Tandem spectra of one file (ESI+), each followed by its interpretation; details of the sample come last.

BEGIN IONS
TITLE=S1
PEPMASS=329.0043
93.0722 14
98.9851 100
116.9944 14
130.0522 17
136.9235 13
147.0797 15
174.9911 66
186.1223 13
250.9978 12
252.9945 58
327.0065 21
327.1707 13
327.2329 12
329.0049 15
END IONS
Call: No formula scored well. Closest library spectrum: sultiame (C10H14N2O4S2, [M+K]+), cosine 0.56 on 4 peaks; too weak to name it. Eluted at 5.0 min.

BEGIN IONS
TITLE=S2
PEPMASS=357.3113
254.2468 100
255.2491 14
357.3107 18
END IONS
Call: Tentatively carboxymethyl-dimethyl-[3-(tridecanoylamino)propyl]azanium, CCCCCCCCCCCCC(=O)NCCC[N+](C)(C)CC(=O)[O-] or a related isomer (C20H40N2O3, [M+H]+). (p = 0.63). Eluted at 5.0 min.
Ranked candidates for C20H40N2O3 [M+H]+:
carboxymethyl-dimethyl-[3-(tridecanoylamino)propyl]azanium, CCCCCCCCCCCCC(=O)NCCC[N+](C)(C)CC(=O)[O-] (0.63)
something else (0.37)
Peak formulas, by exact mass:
254.2468: C16H32NO+
357.3107: C20H41N2O3+ (precursor)

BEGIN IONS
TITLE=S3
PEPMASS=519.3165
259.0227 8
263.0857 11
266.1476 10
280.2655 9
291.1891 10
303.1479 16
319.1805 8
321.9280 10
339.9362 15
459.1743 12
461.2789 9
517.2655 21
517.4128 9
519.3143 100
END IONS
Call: Ion formula probably C24H48NaO10+. This ion alone may not settle the call. Eluted at 5.0 min.

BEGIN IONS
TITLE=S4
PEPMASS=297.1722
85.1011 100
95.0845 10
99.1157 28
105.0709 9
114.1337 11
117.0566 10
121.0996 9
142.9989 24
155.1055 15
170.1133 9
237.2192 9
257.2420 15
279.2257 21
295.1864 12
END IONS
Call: Small ions: 105.0709 C8H9+, 99.1157 C7H15+, 85.1011 C6H13+. No formula scored well. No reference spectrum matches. Eluted at 5.2 min.

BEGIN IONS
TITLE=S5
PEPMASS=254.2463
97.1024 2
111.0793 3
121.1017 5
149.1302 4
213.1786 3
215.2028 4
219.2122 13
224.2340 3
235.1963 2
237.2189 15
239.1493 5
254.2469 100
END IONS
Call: Ion formula probably C16H32NO+. Eluted at 5.1 min.

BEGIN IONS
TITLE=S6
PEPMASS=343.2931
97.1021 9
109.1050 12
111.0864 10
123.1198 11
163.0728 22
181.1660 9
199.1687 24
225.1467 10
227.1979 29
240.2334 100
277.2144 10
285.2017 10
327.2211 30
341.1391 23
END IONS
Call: Ion formula probably C19H39N2O3+. Eluted at 5.2 min.

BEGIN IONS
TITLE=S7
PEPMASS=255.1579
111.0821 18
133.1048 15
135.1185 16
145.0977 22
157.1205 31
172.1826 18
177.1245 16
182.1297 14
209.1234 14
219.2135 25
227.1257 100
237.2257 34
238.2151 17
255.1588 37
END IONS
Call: Ion formula probably C14H23O4+. This scan alone may not settle the call. Much of the strong signal is not assigned to this ion. Eluted at 5.0 min.

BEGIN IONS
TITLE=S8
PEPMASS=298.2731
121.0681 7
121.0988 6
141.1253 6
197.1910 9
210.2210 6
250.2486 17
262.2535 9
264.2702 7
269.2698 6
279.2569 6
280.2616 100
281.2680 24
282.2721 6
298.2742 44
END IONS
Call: Ion C18H36NO2+, likely [M+H]+ of C18H35NO2; structure open. (p = 0.77). Eluted at 5.0 min.
Peak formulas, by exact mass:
197.1910: C13H25O+
210.2210: C14H28N+ loss of C4H8O2
262.2535: C18H32N+ loss of 2 H2O
280.2616: C18H34NO+ loss of H2O
298.2742: C18H36NO2+ (precursor)

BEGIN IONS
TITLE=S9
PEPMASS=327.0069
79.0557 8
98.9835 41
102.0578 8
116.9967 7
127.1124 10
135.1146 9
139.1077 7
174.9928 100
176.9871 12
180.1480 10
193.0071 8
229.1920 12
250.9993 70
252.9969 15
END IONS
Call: Ion formula C9H19Cl3O4P+; adduct and structure open. Likely class: Organic phosphoric acids and derivatives. (p = 0.99). Eluted at 5.0 min.
Peak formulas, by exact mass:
127.1124: C8H15O+

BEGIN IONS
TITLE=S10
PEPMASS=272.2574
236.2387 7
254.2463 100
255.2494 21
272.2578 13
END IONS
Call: Ion C16H34NO2+, likely [M+H]+ of C16H33NO2; structure open. This scan alone may not settle the call. (p = 0.79). Eluted at 5.1 min.
Ranked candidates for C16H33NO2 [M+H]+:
3-dehydrohexadecasphinganine, CCCCCCCCCCCCCC(=O)C(N)CO (0.14)
something else (0.86)
Peak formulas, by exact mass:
236.2387: C16H30N+ loss of 2 H2O
254.2463: C16H32NO+ loss of H2O
272.2578: C16H34NO2+ (precursor)

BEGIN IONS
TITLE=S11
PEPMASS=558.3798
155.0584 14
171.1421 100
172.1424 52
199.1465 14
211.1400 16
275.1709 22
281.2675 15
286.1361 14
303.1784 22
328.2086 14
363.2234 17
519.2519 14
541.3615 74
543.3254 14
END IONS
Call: Ion formula C26H56NO11+; adduct and structure open. This scan alone may not settle the call. Eluted at 5.0 min.

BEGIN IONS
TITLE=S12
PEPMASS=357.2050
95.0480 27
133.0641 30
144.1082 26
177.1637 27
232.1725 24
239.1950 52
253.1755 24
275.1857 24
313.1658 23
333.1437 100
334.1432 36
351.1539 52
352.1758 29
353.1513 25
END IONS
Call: Ion formula probably C20H30NaO4+. This ion alone may not settle the call. Much of the strong signal is not assigned to this ion. Eluted at 5.2 min.

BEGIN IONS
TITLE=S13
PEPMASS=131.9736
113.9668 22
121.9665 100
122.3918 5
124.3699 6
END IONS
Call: Likely iron adduct ion: FeC2H6NO2+. This scan alone may not settle the call. (p = 0.89). Eluted at 5.1 min.

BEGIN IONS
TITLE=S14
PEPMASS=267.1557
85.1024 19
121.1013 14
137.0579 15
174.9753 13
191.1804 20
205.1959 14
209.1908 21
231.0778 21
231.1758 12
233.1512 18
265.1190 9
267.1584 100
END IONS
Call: Ion formula probably C13H24NaO4+. This scan alone may not settle the call. Eluted at 5.1 min.

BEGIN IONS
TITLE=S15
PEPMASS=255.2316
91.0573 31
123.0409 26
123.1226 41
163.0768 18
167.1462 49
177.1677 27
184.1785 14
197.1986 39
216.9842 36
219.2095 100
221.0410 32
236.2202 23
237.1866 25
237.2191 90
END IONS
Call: Ion formula C16H31O2+; adduct and structure open. Eluted at 5.1 min.

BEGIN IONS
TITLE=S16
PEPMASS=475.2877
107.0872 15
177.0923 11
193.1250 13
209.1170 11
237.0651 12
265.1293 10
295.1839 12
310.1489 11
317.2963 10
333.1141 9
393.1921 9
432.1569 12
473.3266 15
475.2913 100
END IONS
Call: Ion formula C22H44NaO9+; adduct and structure open. This ion alone may not settle the call. Eluted at 5.0 min.

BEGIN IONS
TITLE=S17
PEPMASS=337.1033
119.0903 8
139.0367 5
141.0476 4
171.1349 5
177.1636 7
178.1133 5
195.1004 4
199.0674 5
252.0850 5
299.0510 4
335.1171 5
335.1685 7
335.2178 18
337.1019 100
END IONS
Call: Ion formula probably C18H18NaO5+. This ion alone may not settle the call. Eluted at 5.0 min.

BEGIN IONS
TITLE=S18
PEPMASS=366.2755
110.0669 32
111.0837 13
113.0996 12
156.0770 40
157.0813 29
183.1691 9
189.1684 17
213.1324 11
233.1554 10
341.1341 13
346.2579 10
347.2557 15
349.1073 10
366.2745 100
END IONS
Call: Tentatively C14:0 N-Acyl Histidine, CCCCCCCCCCCCCC(=O)NC(Cc1cnc[nH]1)C(=O)O or a related isomer (C20H35N3O3, [M+H]+). Eluted at 5.1 min.

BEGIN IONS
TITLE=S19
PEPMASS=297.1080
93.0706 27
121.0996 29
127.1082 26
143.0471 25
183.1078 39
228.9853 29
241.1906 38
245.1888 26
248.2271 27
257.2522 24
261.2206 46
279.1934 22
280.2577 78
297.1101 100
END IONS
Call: Small ions: 93.0706 C7H9+. No formula scored well. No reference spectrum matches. Eluted at 4.9 min.

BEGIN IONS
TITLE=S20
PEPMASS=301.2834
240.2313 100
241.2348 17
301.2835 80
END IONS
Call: Likely lauramidopropyl dimethylamine oxide, CCCCCCCCCCCC(=O)NCCC[N+](C)(C)[O-] or a close isomer (C17H36N2O2, [M+H]+). Likely class: Fatty Acyls. (p = 0.76). Eluted at 4.9 min.
Ranked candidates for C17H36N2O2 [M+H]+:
lauramidopropyl dimethylamine oxide, CCCCCCCCCCCC(=O)NCCC[N+](C)(C)[O-] (0.76)
something else (0.24)
Peak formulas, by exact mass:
240.2313: C15H30NO+ loss of C2H7NO
301.2835: C17H37N2O2+ (precursor)

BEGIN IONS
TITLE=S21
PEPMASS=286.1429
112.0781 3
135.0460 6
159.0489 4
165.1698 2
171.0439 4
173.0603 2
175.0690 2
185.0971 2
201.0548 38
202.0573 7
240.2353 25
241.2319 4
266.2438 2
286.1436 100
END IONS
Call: Ion formula C17H20NO3+; adduct and structure open. Eluted at 5.0 min.

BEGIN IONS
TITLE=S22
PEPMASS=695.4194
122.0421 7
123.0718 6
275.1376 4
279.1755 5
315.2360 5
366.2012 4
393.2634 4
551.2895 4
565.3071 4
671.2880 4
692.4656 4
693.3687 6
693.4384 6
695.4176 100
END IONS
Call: Ion formula probably C32H64NaO14+. This ion alone may not settle the call. Eluted at 5.1 min.

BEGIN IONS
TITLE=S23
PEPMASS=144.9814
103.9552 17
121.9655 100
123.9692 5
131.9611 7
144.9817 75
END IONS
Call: Likely inorganic or metal-containing ion. (p = 0.80). Eluted at 4.9 min.

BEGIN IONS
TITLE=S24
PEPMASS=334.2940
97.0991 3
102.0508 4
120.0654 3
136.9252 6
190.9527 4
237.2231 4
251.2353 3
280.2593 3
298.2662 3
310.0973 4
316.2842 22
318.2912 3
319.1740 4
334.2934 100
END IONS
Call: Ion formula probably C18H40NO4+. Eluted at 5.0 min.

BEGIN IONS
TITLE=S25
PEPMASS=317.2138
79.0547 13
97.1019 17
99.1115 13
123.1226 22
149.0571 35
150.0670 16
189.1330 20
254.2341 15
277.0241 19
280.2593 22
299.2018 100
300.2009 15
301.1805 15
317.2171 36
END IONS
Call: Ion formula probably C17H33O3S+. This scan alone may not settle the call. Eluted at 5.1 min.

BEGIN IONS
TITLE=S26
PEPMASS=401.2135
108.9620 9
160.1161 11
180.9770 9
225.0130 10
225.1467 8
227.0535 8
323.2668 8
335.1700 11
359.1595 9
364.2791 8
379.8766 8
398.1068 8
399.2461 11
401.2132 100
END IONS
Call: Ion formula probably C18H34NaO8+. This scan alone may not settle the call. Eluted at 5.0 min.

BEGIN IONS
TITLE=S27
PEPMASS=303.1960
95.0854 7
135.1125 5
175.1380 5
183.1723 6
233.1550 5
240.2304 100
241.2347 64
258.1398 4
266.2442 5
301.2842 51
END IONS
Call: Ion formula C19H27O3+; adduct and structure open. This scan alone may not settle the call. Much of the strong signal is not assigned to this ion. Eluted at 4.8 min.

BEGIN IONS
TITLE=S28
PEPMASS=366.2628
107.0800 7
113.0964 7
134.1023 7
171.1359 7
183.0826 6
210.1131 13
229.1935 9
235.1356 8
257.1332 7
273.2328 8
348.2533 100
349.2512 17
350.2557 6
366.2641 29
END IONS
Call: Ion formula probably C21H36NO4+. (p = 0.78). Eluted at 5.0 min.
Peak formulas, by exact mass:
113.0964: C7H13O+
210.1131: C11H16NO3+
229.1935: C17H25+
348.2533: C21H34NO3+ loss of H2O
366.2641: C21H36NO4+ (precursor)

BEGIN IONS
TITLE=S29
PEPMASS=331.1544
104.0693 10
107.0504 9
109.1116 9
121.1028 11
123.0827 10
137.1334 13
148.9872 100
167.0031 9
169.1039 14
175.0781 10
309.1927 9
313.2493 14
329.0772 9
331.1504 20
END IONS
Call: Ion C14H28NaO5S+, likely [M+Na]+ of C14H28O5S; structure open. This scan alone may not settle the call. (p = 0.85). Eluted at 5.1 min.
Peak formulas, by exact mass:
137.1334: C10H17+
148.9872: C2H6NaO4S+
169.1039: C10H17S+
175.0781: C8H15O2S+

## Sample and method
Species: Homo sapiens
MS platform: maXis
Study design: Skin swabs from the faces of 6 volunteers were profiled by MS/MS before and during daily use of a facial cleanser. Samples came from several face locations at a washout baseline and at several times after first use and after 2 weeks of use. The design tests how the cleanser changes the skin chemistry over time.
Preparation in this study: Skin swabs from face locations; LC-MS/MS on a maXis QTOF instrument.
This injection: time: day 14, 84 hours after use; material: facial skin swab; treatment: Colgate facial cleanser
Data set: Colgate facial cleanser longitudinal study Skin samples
Keywords: Facial cleanser, skin, temporal
